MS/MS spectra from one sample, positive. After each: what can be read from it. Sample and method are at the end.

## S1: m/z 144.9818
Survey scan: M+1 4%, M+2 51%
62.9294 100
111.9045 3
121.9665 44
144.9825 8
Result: Likely inorganic or metal-containing ion. This scan alone may not settle the call. Confidence 0.78. It comes off at 19.3 min. CE 53.

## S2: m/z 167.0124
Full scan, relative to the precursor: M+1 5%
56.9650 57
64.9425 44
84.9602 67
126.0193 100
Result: Likely inorganic or metal-containing ion. Confidence 0.80. It comes off at 19.3 min. CE 53.

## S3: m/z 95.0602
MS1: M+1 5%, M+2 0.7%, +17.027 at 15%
50.2594 3
54.0343 100 C3H4N+ loss of C2H3N
65.1330 4
68.0497 5 C4H6N+ loss of HCN
69.3955 4
79.3735 4
80.1338 4
86.7237 5
95.0609 19 C5H7N2+ (precursor)
Result: The ion is C5H7N2+. Confidence 1.00. It comes off at 19.3 min. CE 53.

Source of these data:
Organism or sample type: Rattus norvegicus
Instrument: Thermo Q Exactive Orbitrap
Health: control (group housed)
Time: 3 weeks treatment
Treatment: vehicle (saline)
Material: serum
This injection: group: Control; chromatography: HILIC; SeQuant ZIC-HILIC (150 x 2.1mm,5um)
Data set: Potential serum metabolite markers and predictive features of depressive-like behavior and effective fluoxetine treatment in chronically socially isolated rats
